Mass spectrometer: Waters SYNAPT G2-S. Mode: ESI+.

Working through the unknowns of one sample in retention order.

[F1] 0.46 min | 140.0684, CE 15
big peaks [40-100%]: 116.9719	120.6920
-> Composition C5H11NNaO2+; not identified further. Another ion of the same compound would help confirm this. Much of the strong signal is not assigned to this ion. The spectrum may be mixed.

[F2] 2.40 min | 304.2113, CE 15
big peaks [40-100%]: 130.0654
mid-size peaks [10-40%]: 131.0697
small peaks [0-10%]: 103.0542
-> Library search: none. Ranked ion formulas (unconfirmed): C15H30NO5+ 0.81. Small ions: 130.0654 C9H8N+. Commonly read as 130.0654 (indole methylene), though other structures fit.

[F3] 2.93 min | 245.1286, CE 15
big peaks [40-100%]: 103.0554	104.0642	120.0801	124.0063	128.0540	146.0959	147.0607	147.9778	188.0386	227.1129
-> Tentative composition C14H17N2O2+. Much of the strong signal is not assigned to this ion.

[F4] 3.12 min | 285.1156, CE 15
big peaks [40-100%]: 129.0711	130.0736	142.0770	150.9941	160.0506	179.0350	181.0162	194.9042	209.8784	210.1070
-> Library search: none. No confident formula. Small ions: 129.0711 C10H9+. The spectrum may be mixed.

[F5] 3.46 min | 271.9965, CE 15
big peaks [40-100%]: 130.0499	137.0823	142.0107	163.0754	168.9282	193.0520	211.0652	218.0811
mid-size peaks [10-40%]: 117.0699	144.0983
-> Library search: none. No confident formula.

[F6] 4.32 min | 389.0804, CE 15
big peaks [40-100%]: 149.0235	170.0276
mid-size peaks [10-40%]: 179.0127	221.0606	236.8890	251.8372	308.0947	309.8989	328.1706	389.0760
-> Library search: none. Ranked ion formulas (unconfirmed): C18H17N2O6S+ 0.18.

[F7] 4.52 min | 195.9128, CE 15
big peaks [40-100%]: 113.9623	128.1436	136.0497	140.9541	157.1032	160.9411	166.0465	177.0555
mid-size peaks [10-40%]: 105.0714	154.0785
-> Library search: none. No confident formula.

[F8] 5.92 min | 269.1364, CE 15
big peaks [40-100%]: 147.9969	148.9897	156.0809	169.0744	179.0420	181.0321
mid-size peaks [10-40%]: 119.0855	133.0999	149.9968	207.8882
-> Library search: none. No confident formula. Small ions: 156.0809 C11H10N+, 119.0855 C9H11+.
